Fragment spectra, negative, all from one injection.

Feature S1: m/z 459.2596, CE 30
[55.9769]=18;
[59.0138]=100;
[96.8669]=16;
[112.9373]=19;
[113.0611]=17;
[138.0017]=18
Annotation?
Best ion formula, uncertain: C23H39O9-. The spectrum may be mixed. Elutes at 15.9 min.
Peak formulas, by exact mass: 59.0138 C2H3O2-; 113.0611 C6H9O2-

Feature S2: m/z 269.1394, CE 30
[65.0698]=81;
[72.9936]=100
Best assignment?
Ion formula C14H21O5-; adduct and structure open. This scan alone may not settle the call. The spectrum may be mixed. Elutes at 15.9 min.
Peak formulas, by exact mass: 72.9936 C2HO3-

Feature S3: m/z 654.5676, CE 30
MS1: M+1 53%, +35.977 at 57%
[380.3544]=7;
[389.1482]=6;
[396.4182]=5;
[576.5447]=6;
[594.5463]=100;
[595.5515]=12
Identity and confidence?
Best ion formula, uncertain: C39H76NO6-. Elutes at 15.9 min.
Peak formulas, by exact mass: 380.3544 C24H46NO2-; 594.5463 C37H72NO4- (loss of C2H4O2)

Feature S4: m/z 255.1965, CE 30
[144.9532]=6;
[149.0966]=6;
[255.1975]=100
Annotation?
Best ion formula, uncertain: C15H27O3-. This scan alone may not settle the call. The spectrum may be mixed. Elutes at 16.0 min.

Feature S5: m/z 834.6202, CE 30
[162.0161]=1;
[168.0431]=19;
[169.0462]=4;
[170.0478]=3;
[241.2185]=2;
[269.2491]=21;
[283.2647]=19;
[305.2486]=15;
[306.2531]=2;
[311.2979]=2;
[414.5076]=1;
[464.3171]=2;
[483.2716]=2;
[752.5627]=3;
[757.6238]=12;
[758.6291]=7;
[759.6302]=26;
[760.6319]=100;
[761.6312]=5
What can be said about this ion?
Best ion formula, uncertain: C45H89NO10P-. This scan alone may not settle the call. Elutes at 16.0 min.

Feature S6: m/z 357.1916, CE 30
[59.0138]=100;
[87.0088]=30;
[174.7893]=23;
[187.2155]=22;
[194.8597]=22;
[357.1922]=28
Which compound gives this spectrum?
Best ion formula, uncertain: C18H29O7-. The spectrum may be mixed. Elutes at 16.0 min.
Peak formulas, by exact mass: 59.0138 C2H3O2-; 87.0088 C3H3O3-; 357.1922 C18H29O7- (precursor)

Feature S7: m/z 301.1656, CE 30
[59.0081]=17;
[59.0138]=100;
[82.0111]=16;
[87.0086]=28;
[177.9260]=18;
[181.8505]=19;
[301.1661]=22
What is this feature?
Best ion formula, uncertain: C15H25O6-. The spectrum may be mixed. Elutes at 16.0 min.
Peak formulas, by exact mass: 59.0138 C2H3O2-; 87.0086 C3H3O3-; 301.1661 C15H25O6- (precursor)

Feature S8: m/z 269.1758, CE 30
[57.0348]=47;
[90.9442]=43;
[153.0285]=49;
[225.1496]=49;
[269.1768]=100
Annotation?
Likely formula C15H26O4 ([M-H]-, ion C15H25O4-). The spectrum may be mixed. Elutes at 16.0 min.
Peak formulas, by exact mass: 57.0348 C3H5O-; 225.1496 C13H21O3- (loss of C2H4O); 269.1768 C15H25O4- (precursor)

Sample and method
Organism: Caenorhabditis elegans
MS platform: Thermo Orbitrap ID-X Tribrid
Preparation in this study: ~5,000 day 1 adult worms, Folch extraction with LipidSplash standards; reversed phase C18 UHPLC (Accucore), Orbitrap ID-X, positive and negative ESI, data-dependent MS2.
Sample metadata: time: day 1 adult; material: whole worms (day 1 adults); genotype: osm-8(dr170) ptr-23(dr180) double mutant; method: negative mode lipidomics, C18; medium: NGM plates with OP50, 51 mM NaCl
Dataset: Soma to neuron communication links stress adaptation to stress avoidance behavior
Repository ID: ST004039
